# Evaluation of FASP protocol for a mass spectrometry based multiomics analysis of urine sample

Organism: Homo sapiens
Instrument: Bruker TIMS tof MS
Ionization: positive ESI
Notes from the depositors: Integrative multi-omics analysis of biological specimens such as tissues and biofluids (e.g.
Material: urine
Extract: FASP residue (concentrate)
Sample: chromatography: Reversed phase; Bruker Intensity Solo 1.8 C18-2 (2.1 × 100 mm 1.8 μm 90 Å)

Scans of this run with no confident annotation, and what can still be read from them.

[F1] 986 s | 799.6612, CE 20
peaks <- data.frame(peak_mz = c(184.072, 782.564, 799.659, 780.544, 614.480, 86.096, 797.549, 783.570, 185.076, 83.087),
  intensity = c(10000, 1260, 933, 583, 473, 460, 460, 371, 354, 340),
  ion = c("C5H15NO4P+", NA, "C46H92N2O6P+ (precursor)", NA, NA, "C5H12N+", NA, NA, NA, NA))
Interpretation: The ion is C46H92N2O6P+. A better scan would help confirm this. Confidence 0.93. The spectrum may be mixed.

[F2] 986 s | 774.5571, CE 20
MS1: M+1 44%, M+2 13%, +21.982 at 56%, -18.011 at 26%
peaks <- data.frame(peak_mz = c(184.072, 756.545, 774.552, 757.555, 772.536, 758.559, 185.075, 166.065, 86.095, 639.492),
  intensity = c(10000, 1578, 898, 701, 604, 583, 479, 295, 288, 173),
  ion = c("C5H15NO4P+", NA, "C42H81NO9P+ (precursor)", NA, NA, NA, NA, NA, NA, NA))
Interpretation: C42H81NO9P+; most likely C42H80NO9P as [M+H]+. No structure assigned. Class: Glycerophospholipids. Confidence 0.95.

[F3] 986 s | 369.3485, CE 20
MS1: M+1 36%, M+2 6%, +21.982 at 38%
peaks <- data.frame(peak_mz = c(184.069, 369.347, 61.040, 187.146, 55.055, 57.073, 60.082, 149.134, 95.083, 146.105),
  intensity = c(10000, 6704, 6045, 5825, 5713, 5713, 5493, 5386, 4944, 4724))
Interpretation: Tentative composition C27H45+. A better scan would help confirm this. Much of the strong signal is not assigned to this ion.

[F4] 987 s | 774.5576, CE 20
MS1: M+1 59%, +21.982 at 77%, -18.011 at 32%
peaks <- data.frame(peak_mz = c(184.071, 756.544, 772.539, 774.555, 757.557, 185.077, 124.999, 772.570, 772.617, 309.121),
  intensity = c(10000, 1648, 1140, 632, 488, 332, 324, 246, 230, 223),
  ion = c("C5H15NO4P+", NA, NA, "C42H81NO9P+ (precursor)", NA, NA, NA, NA, NA, NA))
Interpretation: C42H81NO9P+; most likely C42H80NO9P as [M+H]+. No structure assigned. Confidence 0.95.

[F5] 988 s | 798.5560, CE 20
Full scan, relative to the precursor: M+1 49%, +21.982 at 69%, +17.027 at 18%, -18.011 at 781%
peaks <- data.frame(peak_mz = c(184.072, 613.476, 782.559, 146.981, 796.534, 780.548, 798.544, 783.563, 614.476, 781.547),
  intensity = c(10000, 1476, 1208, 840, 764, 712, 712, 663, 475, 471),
  ion = c("C5H15NO4P+", "C32H70O8P+", NA, NA, NA, "C44H79NO8P+ (loss of H2O)", NA, NA, NA, NA))
Interpretation: C44H81NO9P+; most likely C44H80NO9P as [M+H]+. No structure assigned. Confidence 0.87.

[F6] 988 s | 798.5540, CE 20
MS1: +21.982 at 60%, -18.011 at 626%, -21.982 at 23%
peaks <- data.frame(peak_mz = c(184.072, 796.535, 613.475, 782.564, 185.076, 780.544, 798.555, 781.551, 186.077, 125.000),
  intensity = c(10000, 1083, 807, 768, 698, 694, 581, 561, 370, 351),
  ion = c("C5H15NO4P+", NA, "C32H70O8P+", NA, NA, NA, "C44H81NO9P+ (precursor)", NA, NA, NA))
Interpretation: C44H81NO9P+; most likely C44H80NO9P as [M+H]+. No structure assigned. A better scan would help confirm this. Confidence 0.81.

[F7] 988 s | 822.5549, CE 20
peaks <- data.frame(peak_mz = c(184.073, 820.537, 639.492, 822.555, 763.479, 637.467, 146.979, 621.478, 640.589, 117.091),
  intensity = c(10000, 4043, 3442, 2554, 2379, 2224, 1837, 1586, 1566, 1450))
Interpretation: Low-mass fragments fit 117.091 C6H13O2+. The spectrum may be mixed.

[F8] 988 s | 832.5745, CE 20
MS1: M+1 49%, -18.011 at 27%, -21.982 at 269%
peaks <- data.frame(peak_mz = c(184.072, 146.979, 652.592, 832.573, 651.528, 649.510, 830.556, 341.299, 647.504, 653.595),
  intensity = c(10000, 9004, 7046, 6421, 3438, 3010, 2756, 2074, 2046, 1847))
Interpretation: Tentative composition C46H84NNaO8P+. Class: Glycerophospholipids. Confidence 0.57.

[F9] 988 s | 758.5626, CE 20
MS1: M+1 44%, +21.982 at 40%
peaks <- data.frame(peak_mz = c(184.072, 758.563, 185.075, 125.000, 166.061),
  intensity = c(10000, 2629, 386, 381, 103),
  ion = c("C5H15NO4P+", "C42H81NO8P+ (precursor)", NA, NA, NA))
Interpretation: A weak lead: PC 34:2, C42H80NO8P, [M+H]+. Confidence 0.54.

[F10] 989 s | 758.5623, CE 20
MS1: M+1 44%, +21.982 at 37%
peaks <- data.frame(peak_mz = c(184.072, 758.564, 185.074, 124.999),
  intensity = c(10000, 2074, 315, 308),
  ion = c("C5H15NO4P+", "C42H81NO8P+ (precursor)", NA, NA))
Interpretation: A weak lead: PC 34:2, C42H80NO8P, [M+H]+. Confidence 0.54.

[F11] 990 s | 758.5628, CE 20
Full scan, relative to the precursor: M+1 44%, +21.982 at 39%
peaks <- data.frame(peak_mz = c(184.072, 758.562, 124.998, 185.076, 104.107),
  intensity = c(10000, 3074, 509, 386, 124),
  ion = c("C5H15NO4P+", "C42H81NO8P+ (precursor)", "C2H6O4P+", NA, NA))
Interpretation: A weak lead: PC 34:2, C42H80NO8P, [M+H]+. Confidence 0.54.

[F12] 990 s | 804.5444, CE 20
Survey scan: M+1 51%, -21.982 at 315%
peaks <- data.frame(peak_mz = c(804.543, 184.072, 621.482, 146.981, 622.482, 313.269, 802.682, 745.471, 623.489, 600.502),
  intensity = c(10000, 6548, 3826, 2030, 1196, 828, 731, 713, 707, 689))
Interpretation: Mass differences fit C3H9N to 745.471.

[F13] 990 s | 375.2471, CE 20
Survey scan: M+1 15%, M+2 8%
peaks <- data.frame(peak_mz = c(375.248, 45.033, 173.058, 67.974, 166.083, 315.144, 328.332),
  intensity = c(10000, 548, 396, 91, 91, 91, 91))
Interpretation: Low-mass fragments fit 45.033 C2H5O+.

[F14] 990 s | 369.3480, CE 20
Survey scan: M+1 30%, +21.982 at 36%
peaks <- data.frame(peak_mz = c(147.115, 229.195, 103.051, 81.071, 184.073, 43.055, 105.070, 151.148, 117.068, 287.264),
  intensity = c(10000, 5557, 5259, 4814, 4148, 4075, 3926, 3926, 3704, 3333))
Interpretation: No annotation.

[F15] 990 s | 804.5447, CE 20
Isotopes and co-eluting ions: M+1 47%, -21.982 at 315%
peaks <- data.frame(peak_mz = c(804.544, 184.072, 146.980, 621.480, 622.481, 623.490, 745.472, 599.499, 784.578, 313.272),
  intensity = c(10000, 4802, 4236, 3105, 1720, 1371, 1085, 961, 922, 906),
  ion = c("C46H79NO8P+ (precursor)", "C5H15NO4P+", NA, "C34H70O7P+", NA, NA, NA, "C39H67O4+", NA, "C19H37O3+"))
Interpretation: A weak lead: PC 38:7, C46H78NO8P, [M+H]+. Confidence 0.61.

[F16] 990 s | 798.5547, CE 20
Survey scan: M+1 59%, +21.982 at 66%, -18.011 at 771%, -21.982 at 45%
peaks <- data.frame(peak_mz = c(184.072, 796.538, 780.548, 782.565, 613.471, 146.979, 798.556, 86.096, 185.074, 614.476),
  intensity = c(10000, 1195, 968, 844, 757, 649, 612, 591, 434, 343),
  ion = c("C5H15NO4P+", NA, "C44H79NO8P+ (loss of H2O)", NA, NA, NA, "C44H81NO9P+ (precursor)", "C5H12N+", NA, NA))
Interpretation: Likely the lipid PC 36:4;O (C44H80NO9P, [M+H]+). Confidence 0.78.

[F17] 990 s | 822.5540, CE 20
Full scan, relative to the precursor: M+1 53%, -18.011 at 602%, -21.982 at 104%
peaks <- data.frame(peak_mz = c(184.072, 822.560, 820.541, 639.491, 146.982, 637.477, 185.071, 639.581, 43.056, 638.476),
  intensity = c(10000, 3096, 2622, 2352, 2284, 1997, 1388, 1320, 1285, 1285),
  ion = c(NA, "C44H82NNaO9P+ (precursor)", NA, NA, NA, NA, NA, "C40H80O3P+", NA, NA))
Interpretation: Tentative composition C44H82NNaO9P+. Confidence 0.57.

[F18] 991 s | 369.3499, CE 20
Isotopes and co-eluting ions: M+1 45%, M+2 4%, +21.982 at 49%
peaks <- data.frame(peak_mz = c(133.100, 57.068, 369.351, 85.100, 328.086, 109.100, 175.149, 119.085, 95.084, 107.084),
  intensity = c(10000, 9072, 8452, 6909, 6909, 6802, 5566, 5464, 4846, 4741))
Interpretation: Low-mass fragments fit 133.100 C10H13+, 109.100 C8H13+, 85.100 C6H13+.

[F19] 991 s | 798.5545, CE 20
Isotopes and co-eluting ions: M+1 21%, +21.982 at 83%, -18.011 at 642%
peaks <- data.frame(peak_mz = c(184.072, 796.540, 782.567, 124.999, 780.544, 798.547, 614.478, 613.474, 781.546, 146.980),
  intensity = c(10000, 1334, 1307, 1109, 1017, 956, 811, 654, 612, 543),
  ion = c("C5H15NO4P+", NA, NA, "C2H6O4P+", NA, NA, NA, "C32H70O8P+", NA, NA))
Interpretation: Likely the lipid PC 36:4;O (C44H80NO9P, [M+H]+). Confidence 0.78.

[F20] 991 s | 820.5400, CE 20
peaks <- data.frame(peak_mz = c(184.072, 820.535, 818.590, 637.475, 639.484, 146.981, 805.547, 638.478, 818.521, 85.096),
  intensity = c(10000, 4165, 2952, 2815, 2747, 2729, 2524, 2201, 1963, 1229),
  ion = c(NA, "C44H80NNaO9P+ (precursor)", NA, NA, NA, "C2H5NaO4P+", NA, NA, NA, NA))
Interpretation: Tentative composition C44H80NNaO9P+. Another ion of the same compound would help confirm this. Confidence 0.80. The spectrum may be mixed.

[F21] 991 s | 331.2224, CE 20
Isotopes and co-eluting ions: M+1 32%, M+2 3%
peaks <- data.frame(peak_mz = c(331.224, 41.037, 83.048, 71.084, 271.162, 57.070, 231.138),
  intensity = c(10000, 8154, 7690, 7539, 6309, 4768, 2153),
  ion = c("C21H31O3+ (precursor)", NA, "C5H7O+", "C5H11+", NA, "C4H9+", NA))
Interpretation: Tentative composition C21H31O3+. Confidence 0.78.

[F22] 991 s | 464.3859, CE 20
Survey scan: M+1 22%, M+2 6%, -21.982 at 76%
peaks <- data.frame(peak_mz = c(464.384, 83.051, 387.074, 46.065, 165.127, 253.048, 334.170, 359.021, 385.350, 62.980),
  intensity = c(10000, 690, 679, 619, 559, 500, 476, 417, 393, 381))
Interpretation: Low-mass fragments fit 165.127 C11H17O+, 46.065 C2H8N+.

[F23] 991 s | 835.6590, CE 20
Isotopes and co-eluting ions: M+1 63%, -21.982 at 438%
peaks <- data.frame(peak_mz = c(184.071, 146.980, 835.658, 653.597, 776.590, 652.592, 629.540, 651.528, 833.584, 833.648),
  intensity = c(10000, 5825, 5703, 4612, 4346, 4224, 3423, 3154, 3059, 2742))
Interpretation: Tentative composition C47H93N2NaO6P+. A better scan would help confirm this. Confidence 0.72.

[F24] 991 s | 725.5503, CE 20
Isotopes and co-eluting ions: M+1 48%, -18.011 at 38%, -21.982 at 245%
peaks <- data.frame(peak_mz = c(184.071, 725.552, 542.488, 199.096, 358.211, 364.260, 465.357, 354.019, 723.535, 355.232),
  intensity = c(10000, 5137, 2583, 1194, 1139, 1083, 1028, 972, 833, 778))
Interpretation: Tentative composition C41H78N2O6P+. A better scan would help confirm this.

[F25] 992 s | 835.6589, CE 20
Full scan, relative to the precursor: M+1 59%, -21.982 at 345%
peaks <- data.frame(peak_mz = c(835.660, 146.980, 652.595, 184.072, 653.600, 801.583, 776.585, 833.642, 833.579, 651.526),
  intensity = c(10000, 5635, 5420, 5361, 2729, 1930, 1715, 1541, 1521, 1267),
  ion = c("C47H93N2NaO6P+ (precursor)", "C2H5NaO4P+", "C42H79NNaO2+", NA, NA, NA, "C44H84NNaO6P+ (loss of C3H9N)", NA, NA, NA))
Interpretation: Tentative composition C47H93N2NaO6P+. Confidence 0.57.

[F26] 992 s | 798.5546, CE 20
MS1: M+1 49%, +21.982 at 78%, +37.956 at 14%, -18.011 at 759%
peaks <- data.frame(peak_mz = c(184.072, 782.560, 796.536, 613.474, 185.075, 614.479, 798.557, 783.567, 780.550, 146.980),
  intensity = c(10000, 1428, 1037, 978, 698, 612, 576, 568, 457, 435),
  ion = c("C5H15NO4P+", NA, NA, "C32H70O8P+", NA, NA, "C44H81NO9P+ (precursor)", NA, "C44H79NO8P+ (loss of H2O)", NA))
Interpretation: Likely the lipid PC 36:4;O (C44H80NO9P, [M+H]+). Confidence 0.78.

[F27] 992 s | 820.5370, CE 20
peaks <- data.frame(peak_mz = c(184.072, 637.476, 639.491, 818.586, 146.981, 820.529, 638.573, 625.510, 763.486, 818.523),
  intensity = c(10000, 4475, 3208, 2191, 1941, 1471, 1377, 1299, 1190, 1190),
  ion = c(NA, NA, NA, NA, "C2H5NaO4P+", NA, NA, NA, NA, NA))
Interpretation: Tentative composition C44H80NNaO9P+. Another ion of the same compound would help confirm this. Confidence 0.65. The spectrum may be mixed.

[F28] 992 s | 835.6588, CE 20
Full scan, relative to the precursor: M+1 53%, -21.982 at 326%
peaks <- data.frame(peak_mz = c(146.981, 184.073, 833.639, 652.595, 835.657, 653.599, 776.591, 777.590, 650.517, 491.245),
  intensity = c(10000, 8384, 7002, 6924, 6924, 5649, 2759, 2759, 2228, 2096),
  ion = c("C2H5NaO4P+", NA, NA, "C42H79NNaO2+", "C47H93N2NaO6P+ (precursor)", NA, NA, NA, NA, NA))
Interpretation: Tentative composition C47H93N2NaO6P+. Confidence 0.57.

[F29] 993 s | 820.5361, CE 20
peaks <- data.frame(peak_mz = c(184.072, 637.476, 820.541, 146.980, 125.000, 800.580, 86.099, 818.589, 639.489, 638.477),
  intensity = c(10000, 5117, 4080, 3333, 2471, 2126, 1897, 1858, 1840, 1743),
  ion = c(NA, NA, "C44H80NNaO9P+ (precursor)", "C2H5NaO4P+", NA, NA, NA, NA, NA, NA))
Interpretation: Tentative composition C44H80NNaO9P+. Another ion of the same compound would help confirm this. Confidence 0.60. The spectrum may be mixed.

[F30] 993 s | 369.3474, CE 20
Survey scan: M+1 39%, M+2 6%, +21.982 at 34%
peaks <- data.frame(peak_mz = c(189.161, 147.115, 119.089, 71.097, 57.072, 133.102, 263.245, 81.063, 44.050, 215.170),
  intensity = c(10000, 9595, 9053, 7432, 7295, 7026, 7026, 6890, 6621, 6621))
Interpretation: Low-mass fragments fit 44.050 C2H6N+.
